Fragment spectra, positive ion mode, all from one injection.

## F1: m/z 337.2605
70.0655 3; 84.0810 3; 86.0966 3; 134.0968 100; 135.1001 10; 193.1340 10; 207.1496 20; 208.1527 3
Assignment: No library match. Tentative formulas, best first: C18H33N4O2+, score 0.70. Top candidate: [M+H]+ of C18H32N4O2. Assuming C18H33N4O2+: fragment formulas: 207.1496 C12H19N2O+, 193.1340 C11H17N2O+, 134.0968 C9H12N+. Eluted at 2.3 min.

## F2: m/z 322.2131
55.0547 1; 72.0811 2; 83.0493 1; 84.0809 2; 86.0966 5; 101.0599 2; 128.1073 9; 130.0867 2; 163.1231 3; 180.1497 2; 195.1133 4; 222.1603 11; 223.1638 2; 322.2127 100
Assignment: Ion C17H28N3O3+, likely [M+H]+ of C17H27N3O3; structure open. Confidence 0.74. Eluted at 2.3 min.
Peak assignments: 55.0547 C4H7+; 72.0811 C4H10N+; 83.0493 C5H7O+; 84.0809 C5H10N+; 86.0966 C5H12N+; 101.0599 C5H9O2+; 128.1073 C7H14NO+; 130.0867 C6H12NO2+; 163.1231 C10H15N2+; 180.1497 C10H18N3+; 195.1133 C10H15N2O2+; 222.1603 C12H20N3O+; 322.2127 C17H28N3O3+ precursor

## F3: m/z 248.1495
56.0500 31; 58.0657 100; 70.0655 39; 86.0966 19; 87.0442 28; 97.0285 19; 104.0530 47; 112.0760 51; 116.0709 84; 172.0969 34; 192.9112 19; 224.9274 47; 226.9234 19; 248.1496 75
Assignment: Ion C11H22NO5+, likely [M+H]+ of C11H21NO5; structure open. Confidence 0.79. Eluted at 0.8 min.
Peak assignments: 56.0500 C3H6N+; 58.0657 C3H8N+; 70.0655 C4H8N+; 86.0966 C5H12N+; 87.0442 C4H7O2+; 97.0285 C5H5O2+; 112.0760 C6H10NO+; 116.0709 C5H10NO2+; 172.0969 C8H14NO3+; 248.1496 C11H22NO5+ precursor
Ranked candidates for C11H21NO5 [M+H]+: COC1C2OC(C)(C)OC2OC1C(C)N(C)O 0.22; not listed 0.78

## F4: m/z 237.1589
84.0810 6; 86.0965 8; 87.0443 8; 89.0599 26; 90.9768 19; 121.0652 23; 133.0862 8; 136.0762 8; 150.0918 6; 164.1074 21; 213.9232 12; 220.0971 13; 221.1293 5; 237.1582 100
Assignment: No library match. No confident formula. Small ions: 164.1074 C10H14NO+, 150.0918 C9H12NO+, 136.0762 C8H10NO+, 121.0652 C8H9O+, 89.0599 C4H9O2+, 87.0443 C4H7O2+, 86.0965 C5H12N+, 84.0810 C5H10N+. Commonly read as 136.0762 (tyrosine immonium), 89.0599 (polyethylene glycol unit), 86.0965 (leucine or isoleucine immonium), though other structures fit. Eluted at 2.2 min.

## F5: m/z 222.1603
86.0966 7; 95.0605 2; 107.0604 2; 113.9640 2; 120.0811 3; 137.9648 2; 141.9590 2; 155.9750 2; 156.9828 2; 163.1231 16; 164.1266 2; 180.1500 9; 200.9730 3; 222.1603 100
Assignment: Ion C12H20N3O+, likely [M+H]+ of C12H19N3O; structure open. Confidence 0.84. Eluted at 1.1 min.
Peak assignments: 86.0966 C5H12N+; 95.0605 C5H7N2+; 107.0604 C6H7N2+; 120.0811 C8H10N+; 163.1231 C10H15N2+; 180.1500 C10H18N3+; 222.1603 C12H20N3O+ precursor
Ranked candidates for C12H19N3O [M+H]+: CC(=O)NCCCCCNc1ccccn1 (in silico) 0.15; not listed 0.85

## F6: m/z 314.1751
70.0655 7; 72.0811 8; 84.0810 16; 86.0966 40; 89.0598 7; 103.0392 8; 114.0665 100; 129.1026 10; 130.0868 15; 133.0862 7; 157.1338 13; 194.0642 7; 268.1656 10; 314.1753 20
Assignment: Tentative composition C19H24NO3+. A better scan would help confirm this. Eluted at 2.3 min.

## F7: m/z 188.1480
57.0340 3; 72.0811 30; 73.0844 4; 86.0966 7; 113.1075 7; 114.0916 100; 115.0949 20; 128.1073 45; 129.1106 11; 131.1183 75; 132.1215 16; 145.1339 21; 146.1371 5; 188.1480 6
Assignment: Ion C9H19N2O2+, likely [M+H]+ of C9H18N2O2; structure open. The selected precursor is its M+1 isotope peak. Confidence 0.92. Eluted at 0.7 min.

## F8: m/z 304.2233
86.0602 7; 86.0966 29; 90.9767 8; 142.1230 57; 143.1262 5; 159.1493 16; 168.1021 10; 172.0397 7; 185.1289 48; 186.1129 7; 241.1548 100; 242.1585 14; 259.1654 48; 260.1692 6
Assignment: Ion C14H30N3O4+, likely [M+NH4]+ of C14H26N2O4; structure open. Confidence 0.89. Eluted at 1.9 min.
Peak assignments: 86.0602 C4H8NO+; 86.0966 C5H12N+; 142.1230 C8H16NO+; 159.1493 C8H19N2O+; 185.1289 C9H17N2O2+; 186.1129 C9H16NO3+; 241.1548 C12H21N2O3+; 259.1654 C12H23N2O4+

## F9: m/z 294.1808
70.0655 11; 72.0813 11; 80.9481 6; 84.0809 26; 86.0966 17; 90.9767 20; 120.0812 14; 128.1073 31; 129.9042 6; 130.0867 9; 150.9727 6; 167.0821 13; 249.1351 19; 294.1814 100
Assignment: Tentative composition C15H24N3O3+. This spectrum alone may not be enough to confirm it. Confidence 0.54. Eluted at 0.9 min.
Peak assignments: 70.0655 C4H8N+; 72.0813 C4H10N+; 84.0809 C5H10N+; 86.0966 C5H12N+; 120.0812 C8H10N+; 128.1073 C7H14NO+; 130.0867 C6H12NO2+; 167.0821 C8H11N2O2+; 294.1814 C15H24N3O3+ precursor

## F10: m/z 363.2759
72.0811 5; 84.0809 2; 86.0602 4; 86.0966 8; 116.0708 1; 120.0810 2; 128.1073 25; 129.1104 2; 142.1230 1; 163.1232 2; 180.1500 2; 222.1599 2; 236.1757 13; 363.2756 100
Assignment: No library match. Tentative formulas, best first: C20H35N4O2+, score 0.35. Small ions: 163.1232 C10H15N2+, 142.1230 C8H16NO+, 128.1073 C7H14NO+, 120.0810 C8H10N+, 116.0708 C5H10NO2+, 86.0966 C5H12N+, 86.0602 C4H8NO+, 84.0809 C5H10N+, 72.0811 C4H10N+. Commonly read as 86.0966 (leucine or isoleucine immonium), though other structures fit. Eluted at 2.5 min.

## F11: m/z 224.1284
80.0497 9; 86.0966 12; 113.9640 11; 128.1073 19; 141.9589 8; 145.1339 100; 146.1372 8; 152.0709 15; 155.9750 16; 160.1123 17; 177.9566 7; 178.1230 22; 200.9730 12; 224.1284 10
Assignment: Tentative composition C12H18NO3+. Some main peaks are unassigned, so the spectrum may be mixed. Eluted at 0.8 min.

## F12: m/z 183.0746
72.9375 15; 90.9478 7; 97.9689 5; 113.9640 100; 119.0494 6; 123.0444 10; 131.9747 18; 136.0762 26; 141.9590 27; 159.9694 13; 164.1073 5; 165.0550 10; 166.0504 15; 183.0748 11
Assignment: Reads as inorganic or metal-containing ion. Confidence 0.80. Eluted at 0.5 min.

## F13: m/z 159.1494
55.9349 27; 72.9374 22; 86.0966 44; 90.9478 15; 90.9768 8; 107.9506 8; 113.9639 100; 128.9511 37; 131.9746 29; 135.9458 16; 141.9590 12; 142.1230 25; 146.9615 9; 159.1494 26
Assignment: [M+H]+ of C8H18N2O, probably C3:0 Cadaverine, CCC(=O)NCCCCCN. Some main peaks are unassigned, so the spectrum may be mixed. Eluted at 2.5 min.

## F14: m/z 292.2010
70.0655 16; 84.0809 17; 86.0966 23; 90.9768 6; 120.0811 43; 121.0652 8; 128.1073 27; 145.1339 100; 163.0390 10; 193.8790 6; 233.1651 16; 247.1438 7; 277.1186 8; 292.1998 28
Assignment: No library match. No confident formula. Small ions: 145.1339 C7H17N2O+, 128.1073 C7H14NO+, 121.0652 C8H9O+, 120.0811 C8H10N+, 86.0966 C5H12N+, 84.0809 C5H10N+, 70.0655 C4H8N+. Commonly read as 120.0811 (phenylalanine immonium), 86.0966 (leucine or isoleucine immonium), 84.0809 (lysine or pipecolate immonium), though other structures fit. Eluted at 2.3 min.

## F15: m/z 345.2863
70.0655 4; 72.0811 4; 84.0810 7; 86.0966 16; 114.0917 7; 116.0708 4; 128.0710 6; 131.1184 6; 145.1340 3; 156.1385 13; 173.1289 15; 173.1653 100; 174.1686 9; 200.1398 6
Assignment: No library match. Tentative formulas, best first: C17H37N4O3+, score 0.34. Small ions: 173.1653 C9H21N2O+, 173.1289 C8H17N2O2+, 156.1385 C9H18NO+, 131.1184 C6H15N2O+, 128.0710 C6H10NO2+, 114.0917 C6H12NO+, 86.0966 C5H12N+, 84.0810 C5H10N+. Eluted at 0.5 min.

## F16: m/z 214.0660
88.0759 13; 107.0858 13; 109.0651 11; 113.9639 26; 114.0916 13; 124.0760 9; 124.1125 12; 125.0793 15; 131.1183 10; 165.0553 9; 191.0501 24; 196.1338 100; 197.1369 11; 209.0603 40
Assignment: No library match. No confident formula. Small ions: 124.0760 C7H10NO+, 114.0916 C6H12NO+, 109.0651 C7H9O+, 88.0759 C4H10NO+. Eluted at 2.5 min.

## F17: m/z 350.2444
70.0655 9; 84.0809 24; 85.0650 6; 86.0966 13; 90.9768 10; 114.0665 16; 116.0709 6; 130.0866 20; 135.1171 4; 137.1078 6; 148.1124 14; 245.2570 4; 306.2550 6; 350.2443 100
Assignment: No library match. Tentative formulas, best first: C19H32N3O3+, score 0.47. Neutral losses: CO2 to 306.2550. Small ions: 148.1124 C10H14N+, 137.1078 C8H13N2+, 135.1171 C10H15+, 130.0866 C6H12NO2+, 116.0709 C5H10NO2+, 114.0665 C4H8N3O+, 86.0966 C5H12N+, 85.0650 C5H9O+, 84.0809 C5H10N+, 70.0655 C4H8N+. Commonly read as 86.0966 (leucine or isoleucine immonium), 84.0809 (lysine or pipecolate immonium), 70.0655 (proline immonium), though other structures fit. Eluted at 2.6 min.

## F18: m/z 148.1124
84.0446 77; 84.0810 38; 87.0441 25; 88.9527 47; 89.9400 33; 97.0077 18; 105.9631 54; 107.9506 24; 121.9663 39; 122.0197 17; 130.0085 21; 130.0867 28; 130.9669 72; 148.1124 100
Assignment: Tentative composition C10H14N+. Possibly formed in the source. Some main peaks are unassigned, so the spectrum may be mixed. Eluted at 1.3 min.

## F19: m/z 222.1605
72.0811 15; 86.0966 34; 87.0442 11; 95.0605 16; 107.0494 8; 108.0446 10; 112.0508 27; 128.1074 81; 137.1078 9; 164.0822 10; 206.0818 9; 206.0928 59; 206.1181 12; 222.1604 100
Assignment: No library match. No confident formula. Small ions: 137.1078 C8H13N2+, 128.1074 C7H14NO+, 112.0508 C4H6N3O+, 108.0446 C6H6NO+, 107.0494 C7H7O+, 95.0605 C5H7N2+, 86.0966 C5H12N+, 72.0811 C4H10N+. Commonly read as 86.0966 (leucine or isoleucine immonium), though other structures fit. Eluted at 0.5 min.

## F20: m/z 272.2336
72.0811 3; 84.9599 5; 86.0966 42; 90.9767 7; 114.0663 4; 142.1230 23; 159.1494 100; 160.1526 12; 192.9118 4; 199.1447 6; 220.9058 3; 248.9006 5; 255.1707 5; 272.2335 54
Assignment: Ion C14H30N3O2+, likely [M+H]+ of C14H29N3O2; structure open. Confidence 0.80. Eluted at 2.3 min.
Peak assignments: 86.0966 C5H12N+; 114.0663 C4H8N3O+; 142.1230 C8H16NO+; 159.1494 C8H19N2O+; 199.1447 C10H19N2O2+; 272.2335 C14H30N3O2+ precursor

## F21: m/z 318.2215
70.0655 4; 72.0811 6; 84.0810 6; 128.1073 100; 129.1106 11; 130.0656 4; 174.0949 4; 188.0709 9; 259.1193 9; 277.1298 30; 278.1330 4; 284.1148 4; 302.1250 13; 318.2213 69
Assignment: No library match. No confident formula. Small ions: 128.1073 C7H14NO+, 84.0810 C5H10N+, 72.0811 C4H10N+. Eluted at 2.1 min.

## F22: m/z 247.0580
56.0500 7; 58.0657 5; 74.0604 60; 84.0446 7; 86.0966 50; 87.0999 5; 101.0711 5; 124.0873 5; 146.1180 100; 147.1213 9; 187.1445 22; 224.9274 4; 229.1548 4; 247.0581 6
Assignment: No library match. No confident formula. Small ions: 86.0966 C5H12N+, 84.0446 C4H6NO+, 74.0604 C3H8NO+, 58.0657 C3H8N+, 56.0500 C3H6N+. Commonly read as 86.0966 (leucine or isoleucine immonium), though other structures fit. Eluted at 2.2 min.

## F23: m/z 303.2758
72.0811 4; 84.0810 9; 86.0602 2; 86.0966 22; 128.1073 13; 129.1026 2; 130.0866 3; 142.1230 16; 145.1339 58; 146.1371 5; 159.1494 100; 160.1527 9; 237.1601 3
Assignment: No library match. Tentative formulas, best first: C15H35N4O2+, score 0.18. Small ions: 159.1494 C8H19N2O+, 145.1339 C7H17N2O+, 142.1230 C8H16NO+, 128.1073 C7H14NO+, 86.0966 C5H12N+, 84.0810 C5H10N+. Commonly read as 86.0966 (leucine or isoleucine immonium), though other structures fit. Eluted at 0.3 min.

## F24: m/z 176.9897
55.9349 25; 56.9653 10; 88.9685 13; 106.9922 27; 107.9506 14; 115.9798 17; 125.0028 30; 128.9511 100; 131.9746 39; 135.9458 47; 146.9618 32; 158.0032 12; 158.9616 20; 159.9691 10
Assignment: Reads as inorganic or metal-containing ion. Confidence 0.65. Eluted at 1.2 min.

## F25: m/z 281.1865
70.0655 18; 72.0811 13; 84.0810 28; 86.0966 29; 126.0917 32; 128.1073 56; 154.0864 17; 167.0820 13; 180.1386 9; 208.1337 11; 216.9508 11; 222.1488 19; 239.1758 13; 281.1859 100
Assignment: Ion C15H25N2O3+, likely [M+H]+ of C15H24N2O3; structure open. Confidence 0.80. Eluted at 2.7 min.
Peak assignments: 70.0655 C4H8N+; 72.0811 C4H10N+; 84.0810 C5H10N+; 86.0966 C5H12N+; 126.0917 C7H12NO+; 128.1073 C7H14NO+; 154.0864 C8H12NO2+; 167.0820 C8H11N2O2+; 180.1386 C11H18NO+; 208.1337 C12H18NO2+; 222.1488 C13H20NO2+; 239.1758 C13H23N2O2+; 281.1859 C15H25N2O3+ precursor

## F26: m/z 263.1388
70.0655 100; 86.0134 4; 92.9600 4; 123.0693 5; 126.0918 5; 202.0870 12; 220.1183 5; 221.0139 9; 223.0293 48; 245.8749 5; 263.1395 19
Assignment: Likely Prolylyphenylalanine, O=C(O)C(Cc1ccccc1)NC(=O)C1CCCN1 or a close isomer (C14H18N2O3, [M+H]+). Confidence 0.72. Eluted at 1.5 min.
Peak assignments: 70.0655 C4H8N+; 126.0918 C7H12NO+; 202.0870 C12H12NO2+; 263.1395 C14H19N2O3+ precursor
Ranked candidates for C14H18N2O3 [M+H]+: Prolylyphenylalanine, O=C(O)C(Cc1ccccc1)NC(=O)C1CCCN1 0.72; not listed 0.28

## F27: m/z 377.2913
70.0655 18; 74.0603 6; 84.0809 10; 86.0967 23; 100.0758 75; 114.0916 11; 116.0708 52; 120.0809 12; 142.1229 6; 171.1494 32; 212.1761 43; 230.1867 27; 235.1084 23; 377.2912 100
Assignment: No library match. Tentative formulas, best first: C21H37N4O2+, score 0.39. Small ions: 171.1494 C9H19N2O+, 142.1229 C8H16NO+, 120.0809 C8H10N+, 116.0708 C5H10NO2+, 114.0916 C6H12NO+, 100.0758 C5H10NO+, 86.0967 C5H12N+, 84.0809 C5H10N+, 74.0603 C3H8NO+, 70.0655 C4H8N+. Commonly read as 120.0809 (phenylalanine immonium), 86.0967 (leucine or isoleucine immonium), 70.0655 (proline immonium), though other structures fit. Eluted at 2.6 min.

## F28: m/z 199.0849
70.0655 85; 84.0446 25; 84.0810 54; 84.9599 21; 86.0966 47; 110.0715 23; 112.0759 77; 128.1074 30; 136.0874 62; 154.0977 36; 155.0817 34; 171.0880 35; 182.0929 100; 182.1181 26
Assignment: Tentative composition C7H16KN2O2+. Another ion of the same compound would help confirm this. Confidence 0.59. Eluted at 0.3 min.
Peak assignments: 70.0655 C4H8N+; 84.0446 C4H6NO+; 84.0810 C5H10N+; 86.0966 C5H12N+; 112.0759 C6H10NO+; 128.1074 C7H14NO+

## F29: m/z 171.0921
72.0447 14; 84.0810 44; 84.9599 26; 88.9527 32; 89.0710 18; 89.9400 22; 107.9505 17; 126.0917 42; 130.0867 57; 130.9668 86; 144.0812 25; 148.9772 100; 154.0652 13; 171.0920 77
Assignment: Tentative composition C11H11N2+. This spectrum alone may not be enough to confirm it. Some main peaks are unassigned, so the spectrum may be mixed. Eluted at 2.0 min.

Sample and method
Species: Homo sapiens
Acquired on: Q Exactive
Preparation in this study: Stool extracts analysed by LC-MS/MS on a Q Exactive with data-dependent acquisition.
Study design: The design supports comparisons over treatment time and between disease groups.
Sample: clinical group: Crohn's disease; time: week 14; material: feces
Study: Untargeted Metabolomics Samples UCSD
Accession: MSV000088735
